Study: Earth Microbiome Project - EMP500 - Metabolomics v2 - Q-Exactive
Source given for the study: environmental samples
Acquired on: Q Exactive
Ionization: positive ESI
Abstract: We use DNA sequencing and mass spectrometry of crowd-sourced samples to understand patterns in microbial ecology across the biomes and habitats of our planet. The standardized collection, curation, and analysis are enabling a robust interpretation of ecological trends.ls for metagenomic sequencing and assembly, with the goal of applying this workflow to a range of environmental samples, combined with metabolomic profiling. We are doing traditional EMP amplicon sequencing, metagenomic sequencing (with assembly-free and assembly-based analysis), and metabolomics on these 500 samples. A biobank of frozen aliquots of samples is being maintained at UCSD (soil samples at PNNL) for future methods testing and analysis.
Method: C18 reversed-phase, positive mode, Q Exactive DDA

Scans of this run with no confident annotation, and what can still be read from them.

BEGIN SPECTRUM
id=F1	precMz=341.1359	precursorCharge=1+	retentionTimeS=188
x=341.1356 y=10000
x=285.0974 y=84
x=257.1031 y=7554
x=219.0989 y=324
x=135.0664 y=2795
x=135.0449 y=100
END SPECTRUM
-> Likely formula C16H16N6O3 ([M+H]+, ion C16H17N6O3+).
Possible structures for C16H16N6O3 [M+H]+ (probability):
- clathridimine, CN1C(=N)NC(=Nc2nc(Cc3ccc4c(c3)OCO4)cn2C)C1=O (0.25)
- Cc1noc(CNc2ncc(Cc3ccc4c(c3)OCO4)c(N)n2)n1 (in silico) (0.05)
- other (0.70)

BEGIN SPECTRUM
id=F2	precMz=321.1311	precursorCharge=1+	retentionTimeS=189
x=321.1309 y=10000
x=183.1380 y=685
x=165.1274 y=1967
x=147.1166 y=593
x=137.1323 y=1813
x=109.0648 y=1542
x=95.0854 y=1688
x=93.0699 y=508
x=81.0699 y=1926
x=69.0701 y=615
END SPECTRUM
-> Small ions: 165.1274 C11H17O+, 147.1166 C11H15+, 137.1323 C10H17+, 109.0648 C7H9O+, 95.0854 C7H11+, 93.0699 C7H9+, 81.0699 C6H9+, 69.0701 C5H9+. Formula: undetermined. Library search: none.

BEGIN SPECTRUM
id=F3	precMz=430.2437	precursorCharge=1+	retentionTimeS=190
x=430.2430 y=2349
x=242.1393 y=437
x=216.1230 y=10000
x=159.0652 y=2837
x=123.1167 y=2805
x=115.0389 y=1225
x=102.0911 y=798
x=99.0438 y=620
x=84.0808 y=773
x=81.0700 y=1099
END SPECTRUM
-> [M+H]+ of C21H35NO8, probably COC(=O)CCC(=O)OCCN1C(C)(C)CC(OC(=O)CCC(=O)OC)CC1(C)C.
Possible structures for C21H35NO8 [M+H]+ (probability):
- COC(=O)CCC(=O)OCCN1C(C)(C)CC(OC(=O)CCC(=O)OC)CC1(C)C (0.78)
- other (0.22)

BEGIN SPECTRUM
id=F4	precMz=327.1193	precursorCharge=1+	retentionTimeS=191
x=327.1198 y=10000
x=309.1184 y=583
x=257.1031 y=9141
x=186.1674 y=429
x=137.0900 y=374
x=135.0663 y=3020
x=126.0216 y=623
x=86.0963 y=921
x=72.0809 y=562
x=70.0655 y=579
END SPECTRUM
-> Small ions: 135.0663 C6H7N4+, 86.0963 C5H12N+, 72.0809 C4H10N+, 70.0655 C4H8N+. Tentative formulas, best first: C15H15N6O3+ (score 0.19, explains 73%). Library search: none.

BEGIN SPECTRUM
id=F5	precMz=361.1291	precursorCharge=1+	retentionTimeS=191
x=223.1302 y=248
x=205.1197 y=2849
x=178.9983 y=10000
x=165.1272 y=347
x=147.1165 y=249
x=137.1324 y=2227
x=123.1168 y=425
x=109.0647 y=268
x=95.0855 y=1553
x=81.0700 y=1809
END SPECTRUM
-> Best ion formula, uncertain: C19H21O7+. This scan alone may not settle the call.

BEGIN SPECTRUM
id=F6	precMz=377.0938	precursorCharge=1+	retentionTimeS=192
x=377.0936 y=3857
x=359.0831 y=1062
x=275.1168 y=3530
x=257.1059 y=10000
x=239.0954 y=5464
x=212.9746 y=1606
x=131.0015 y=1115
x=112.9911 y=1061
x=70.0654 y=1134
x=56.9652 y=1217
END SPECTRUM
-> Losses from the precursor: H2O to 359.0831. Small ions: 70.0654 C4H8N+. Tentative formulas, best first: C13H21N4O5S2+ (score 0.15, explains 89%). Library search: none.

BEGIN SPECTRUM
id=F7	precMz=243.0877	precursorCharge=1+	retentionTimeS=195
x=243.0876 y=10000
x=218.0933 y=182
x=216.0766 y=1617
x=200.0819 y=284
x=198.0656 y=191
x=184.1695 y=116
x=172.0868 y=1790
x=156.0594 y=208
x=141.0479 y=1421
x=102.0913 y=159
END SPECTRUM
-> Losses from the precursor: HCN to 216.0766, HNCO to 200.0819, CH3NO to 198.0656. [M+H]+ of C12H10N4O2, probably lumichrome, Cc1cc2nc3[nH]c(=O)[nH]c(=O)c3nc2cc1C. This scan alone may not settle the call.
Possible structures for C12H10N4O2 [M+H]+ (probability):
- lumichrome, Cc1cc2nc3[nH]c(=O)[nH]c(=O)c3nc2cc1C (0.76)
- Cc1cc2nc3[nH]c(=O)c(=O)[nH]c3nc2cc1C (0.04)
- other (0.20)

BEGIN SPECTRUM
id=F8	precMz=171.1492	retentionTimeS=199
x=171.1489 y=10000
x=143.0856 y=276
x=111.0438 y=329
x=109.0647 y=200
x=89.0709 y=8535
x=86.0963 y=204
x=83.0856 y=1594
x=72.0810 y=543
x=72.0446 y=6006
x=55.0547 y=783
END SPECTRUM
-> Assigned ions: 89.0709 C3H9N2O+, 83.0856 C6H11+, 72.0446 C3H6NO+. Likely formula C9H18N2O ([M+H]+, ion C9H19N2O+).
Possible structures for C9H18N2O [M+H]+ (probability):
- 3-Cyclohexyl-1,1-dimethylurea, CN(C)C(=O)NC1CCCCC1 (0.24)
- other (0.76)

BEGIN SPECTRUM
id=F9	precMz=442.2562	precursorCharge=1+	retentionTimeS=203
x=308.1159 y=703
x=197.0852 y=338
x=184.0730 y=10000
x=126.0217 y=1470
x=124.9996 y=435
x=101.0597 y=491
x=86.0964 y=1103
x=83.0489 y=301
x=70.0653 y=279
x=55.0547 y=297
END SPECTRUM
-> A weak lead: LPC 11:0;O, C19H40NO8P, [M+H]+.

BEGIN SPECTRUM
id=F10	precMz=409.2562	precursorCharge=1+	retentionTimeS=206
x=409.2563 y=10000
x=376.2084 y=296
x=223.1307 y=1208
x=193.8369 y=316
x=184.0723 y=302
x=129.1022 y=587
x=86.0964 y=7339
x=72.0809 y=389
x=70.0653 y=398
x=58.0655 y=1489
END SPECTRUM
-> Small ions: 129.1022 C6H13N2O+, 86.0964 C5H12N+, 72.0809 C4H10N+, 70.0653 C4H8N+, 58.0655 C3H8N+. Formula: undetermined. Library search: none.

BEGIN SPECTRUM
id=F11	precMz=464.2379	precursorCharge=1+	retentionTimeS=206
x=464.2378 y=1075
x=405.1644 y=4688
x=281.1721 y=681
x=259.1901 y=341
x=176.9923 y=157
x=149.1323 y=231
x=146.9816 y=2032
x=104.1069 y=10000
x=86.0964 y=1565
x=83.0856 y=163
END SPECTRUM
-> Losses from the precursor: C3H9N to 405.1644. Peaks explained: 405.1644 C16H31NaO8P+, 281.1721 C14H26NaO4+, 146.9816 C2H5NaO4P+, 104.1069 C5H14NO+, 86.0964 C5H12N+. A weak lead: LPC 11:0;O, C19H40NO8P, [M+Na]+.

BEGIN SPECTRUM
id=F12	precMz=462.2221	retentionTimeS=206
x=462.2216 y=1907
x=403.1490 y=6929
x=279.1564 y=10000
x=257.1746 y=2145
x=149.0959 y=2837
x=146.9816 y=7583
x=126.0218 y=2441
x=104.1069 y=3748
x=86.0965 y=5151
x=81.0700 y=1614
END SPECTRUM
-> Losses from the precursor: C3H9N to 403.1490. A weak lead: PC 11:0, C19H38NO8P, [M+Na]+. Another ion of the same compound would help confirm this.

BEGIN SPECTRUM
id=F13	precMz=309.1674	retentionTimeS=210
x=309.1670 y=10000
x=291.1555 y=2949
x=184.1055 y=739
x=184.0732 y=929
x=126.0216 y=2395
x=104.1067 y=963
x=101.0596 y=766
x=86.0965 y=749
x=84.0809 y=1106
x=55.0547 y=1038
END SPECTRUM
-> Small ions: 104.1067 C5H14NO+, 101.0596 C5H9O2+, 86.0965 C5H12N+, 84.0809 C5H10N+, 55.0547 C4H7+. Possible markers: 104.1067 (choline), 84.0809 (lysine or pipecolate immonium). Formula: undetermined. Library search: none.

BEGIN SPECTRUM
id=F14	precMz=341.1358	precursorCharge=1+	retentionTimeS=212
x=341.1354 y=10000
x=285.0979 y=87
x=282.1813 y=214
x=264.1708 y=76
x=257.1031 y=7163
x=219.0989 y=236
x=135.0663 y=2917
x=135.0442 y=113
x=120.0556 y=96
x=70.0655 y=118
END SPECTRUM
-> Likely formula C16H16N6O3 ([M+H]+, ion C16H17N6O3+).
Possible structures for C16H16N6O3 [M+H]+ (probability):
- clathridimine, CN1C(=N)NC(=Nc2nc(Cc3ccc4c(c3)OCO4)cn2C)C1=O (0.25)
- Cc1noc(CNc2ncc(Cc3ccc4c(c3)OCO4)c(N)n2)n1 (in silico) (0.05)
- other (0.70)

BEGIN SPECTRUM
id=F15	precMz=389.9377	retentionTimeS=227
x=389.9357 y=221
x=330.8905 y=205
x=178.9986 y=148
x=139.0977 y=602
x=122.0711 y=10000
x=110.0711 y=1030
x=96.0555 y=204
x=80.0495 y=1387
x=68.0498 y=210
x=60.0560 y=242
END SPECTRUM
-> Small ions: 139.0977 C6H11N4+, 122.0711 C6H8N3+, 110.0711 C5H8N3+, 80.0495 C5H6N+. Formula: undetermined. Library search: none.
